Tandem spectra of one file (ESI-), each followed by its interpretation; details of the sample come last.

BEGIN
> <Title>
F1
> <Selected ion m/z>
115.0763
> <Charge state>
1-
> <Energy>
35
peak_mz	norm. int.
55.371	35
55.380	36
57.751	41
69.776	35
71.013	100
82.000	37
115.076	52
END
The ion is C6H11O2-. A better scan would help confirm this. Retention 3.4 min.

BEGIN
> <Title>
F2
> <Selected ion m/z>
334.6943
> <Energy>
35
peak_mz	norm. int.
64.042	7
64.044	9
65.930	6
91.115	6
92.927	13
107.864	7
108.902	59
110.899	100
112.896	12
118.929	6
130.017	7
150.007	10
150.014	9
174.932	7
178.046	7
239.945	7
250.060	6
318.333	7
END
Reads as inorganic or metal-containing ion. Confidence 0.80. Retention 3.4 min.

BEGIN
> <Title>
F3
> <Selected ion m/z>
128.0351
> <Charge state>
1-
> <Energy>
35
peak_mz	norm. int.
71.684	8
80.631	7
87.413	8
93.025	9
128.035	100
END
Best ion formula, uncertain: C5H6NO3-. A better scan would help confirm this. Retention 3.4 min.

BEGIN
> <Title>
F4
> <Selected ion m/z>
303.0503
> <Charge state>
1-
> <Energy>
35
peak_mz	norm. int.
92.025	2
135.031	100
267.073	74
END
[M+Cl]- of C10H12N4O5, probably Inosine, O=c1nc[nH]c2c1ncn2C1OC(CO)C(O)C1O. Confidence 0.78. Retention 3.4 min.
Assigned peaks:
  135.031: C5H3N4O- (*n1cnc2c(=O)nc[nH]c21)
  267.073: C10H11N4O5- (loss of HCl)
Structure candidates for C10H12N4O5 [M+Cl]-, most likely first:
  Inosine, O=c1nc[nH]c2c1ncn2C1OC(CO)C(O)C1O, p=78%
  something else, p=22%

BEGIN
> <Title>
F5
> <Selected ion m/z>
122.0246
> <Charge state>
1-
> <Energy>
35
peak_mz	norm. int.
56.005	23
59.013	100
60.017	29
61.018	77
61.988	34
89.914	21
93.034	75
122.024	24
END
Best ion formula, uncertain: C6H4NO2-. A better scan would help confirm this. Retention 3.4 min.

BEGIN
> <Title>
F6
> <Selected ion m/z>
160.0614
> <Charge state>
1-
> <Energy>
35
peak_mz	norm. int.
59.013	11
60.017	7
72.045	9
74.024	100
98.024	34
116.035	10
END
[M-H]- of C6H11NO4, probably N-acetyl-threonine, CC(=O)NC(C(=O)O)C(C)O. Likely class: Carboxylic acids and derivatives. Confidence 0.74. Retention 3.4 min.
Assigned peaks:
  59.013: C2H3O2- acetate or sugar cross-ring ion
  72.045: C3H6NO- (loss of C3H4O3)
  74.024: C2H4NO2- glycinate
  98.024: C4H4NO2- (loss of C2H6O2)
  116.035: C4H6NO3- (loss of C2H4O)
Structure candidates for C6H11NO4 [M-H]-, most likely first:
  N-acetyl-threonine, CC(=O)NC(C(=O)O)C(C)O, p=74%
  something else, p=26%

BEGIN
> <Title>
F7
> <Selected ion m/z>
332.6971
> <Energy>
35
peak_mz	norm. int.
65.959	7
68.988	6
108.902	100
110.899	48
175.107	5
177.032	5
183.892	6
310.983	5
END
Reads as inorganic or metal-containing ion. Confidence 0.65. Retention 3.4 min.

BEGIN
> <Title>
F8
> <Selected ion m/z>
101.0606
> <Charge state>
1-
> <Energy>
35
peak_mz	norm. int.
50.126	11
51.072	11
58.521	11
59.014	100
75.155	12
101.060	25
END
The ion is C5H9O2-. A better scan would help confirm this. Confidence 0.98. Retention 3.4 min.
Assigned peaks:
  59.014: C2H3O2- (loss of C3H6)
  101.060: precursor

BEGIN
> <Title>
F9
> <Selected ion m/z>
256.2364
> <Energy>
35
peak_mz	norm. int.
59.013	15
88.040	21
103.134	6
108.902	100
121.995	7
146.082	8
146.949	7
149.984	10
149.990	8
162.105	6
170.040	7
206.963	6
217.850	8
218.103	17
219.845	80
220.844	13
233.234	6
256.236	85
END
Best ion formula, uncertain: C16H31O2-. The selected precursor is its M+1 isotope peak. The spectrum may be mixed. Retention 3.4 min.

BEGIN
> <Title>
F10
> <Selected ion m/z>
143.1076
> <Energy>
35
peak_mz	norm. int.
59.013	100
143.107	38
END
C8H15O2-; most likely C8H16O2 as [M-H]-. No structure assigned. A better scan would help confirm this. Confidence 0.76. Retention 3.5 min.
Assigned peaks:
  59.013: C2H3O2- (loss of C6H12)
  143.107: precursor
Structure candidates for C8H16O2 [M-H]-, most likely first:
  Hexyl acetate, CCCCCCOC(C)=O, p=22%
  something else, p=78%

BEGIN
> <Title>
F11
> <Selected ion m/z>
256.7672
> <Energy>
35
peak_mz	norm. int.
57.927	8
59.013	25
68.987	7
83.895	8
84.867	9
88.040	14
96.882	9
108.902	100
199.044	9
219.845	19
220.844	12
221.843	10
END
Reads as inorganic or metal-containing ion. Confidence 0.80. The spectrum may be mixed. Retention 3.5 min.

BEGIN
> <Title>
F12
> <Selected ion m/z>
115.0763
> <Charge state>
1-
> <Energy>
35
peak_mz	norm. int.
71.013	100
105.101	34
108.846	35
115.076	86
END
C6H11O2-; most likely C6H12O2 as [M-H]-. No structure assigned. A better scan would help confirm this. Confidence 0.83. Retention 3.5 min.
Assigned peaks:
  71.013: C3H3O2- (loss of C3H8)
  115.076: precursor

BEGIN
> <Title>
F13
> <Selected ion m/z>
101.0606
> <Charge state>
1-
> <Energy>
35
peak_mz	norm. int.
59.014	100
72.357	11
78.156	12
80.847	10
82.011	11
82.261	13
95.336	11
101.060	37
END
The ion is C5H9O2-. A better scan would help confirm this. Confidence 0.95. Retention 3.5 min.
Assigned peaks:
  59.014: C2H3O2- (loss of C3H6)
  101.060: precursor

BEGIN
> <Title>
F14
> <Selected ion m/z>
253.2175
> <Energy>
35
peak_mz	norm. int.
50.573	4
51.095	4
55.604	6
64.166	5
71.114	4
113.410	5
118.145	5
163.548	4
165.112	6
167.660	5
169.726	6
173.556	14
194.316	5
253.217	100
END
Best ion formula, uncertain: C16H29O2-. A better scan would help confirm this. Retention 3.6 min.

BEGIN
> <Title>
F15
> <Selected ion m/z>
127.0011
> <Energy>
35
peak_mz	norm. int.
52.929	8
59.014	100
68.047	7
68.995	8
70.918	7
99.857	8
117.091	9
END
Best ion formula, uncertain: C3H4NaO4-. This ion alone may not settle the call. Confidence 0.81. Retention 3.6 min.
Assigned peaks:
  59.014: C2H3O2- (loss of CHNaO2)
  68.995: CH2NaO2- (loss of C2H2O2)

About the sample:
Species: Vibrio cholerae
Acquired on: Thermo Fusion Orbitrap
Study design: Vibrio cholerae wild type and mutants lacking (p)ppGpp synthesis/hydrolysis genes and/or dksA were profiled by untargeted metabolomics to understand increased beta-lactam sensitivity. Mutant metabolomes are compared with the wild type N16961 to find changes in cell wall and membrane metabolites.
Sample: method: hilic neg; strain: N16961 background; material: bacterial cells; factor: mutanat; sample source: Bacterial origin
Title: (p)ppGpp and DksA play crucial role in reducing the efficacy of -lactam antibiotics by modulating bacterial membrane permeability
